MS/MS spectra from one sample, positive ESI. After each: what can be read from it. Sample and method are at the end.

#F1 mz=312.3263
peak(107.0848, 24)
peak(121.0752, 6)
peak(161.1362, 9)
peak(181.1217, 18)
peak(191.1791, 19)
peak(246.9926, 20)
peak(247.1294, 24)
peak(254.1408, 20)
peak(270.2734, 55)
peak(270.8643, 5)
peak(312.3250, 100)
Best ion formula, uncertain: C20H42NO+. A better scan would help confirm this. Retention 9.0 min.

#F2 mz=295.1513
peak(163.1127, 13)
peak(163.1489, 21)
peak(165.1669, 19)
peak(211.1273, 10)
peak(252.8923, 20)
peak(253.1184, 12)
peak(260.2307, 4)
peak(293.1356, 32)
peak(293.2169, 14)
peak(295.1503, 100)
By mass alone: 163.1489 C12H19+. Retention 8.3 min.

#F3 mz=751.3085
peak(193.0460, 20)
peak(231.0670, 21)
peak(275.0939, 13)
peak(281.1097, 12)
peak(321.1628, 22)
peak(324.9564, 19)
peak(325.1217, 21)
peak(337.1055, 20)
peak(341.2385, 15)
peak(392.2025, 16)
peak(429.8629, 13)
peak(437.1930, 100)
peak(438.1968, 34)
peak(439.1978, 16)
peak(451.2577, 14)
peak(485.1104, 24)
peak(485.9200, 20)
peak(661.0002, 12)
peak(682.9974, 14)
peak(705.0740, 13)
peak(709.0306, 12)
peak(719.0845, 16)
Formula candidates: C40H51N2O8S2+ 0.10. Retention 5.3 min.

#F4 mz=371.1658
peak(181.0807, 14)
peak(197.0798, 100) <C10H13O4+>
peak(204.9982, 5)
peak(277.0855, 14)
peak(324.1165, 11)
Best ion formula, uncertain: C16H28NaO8+. This ion alone may not settle the call. Retention 3.3 min.

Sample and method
Acquired on: maXis
Sample metadata: run type: blank
Study: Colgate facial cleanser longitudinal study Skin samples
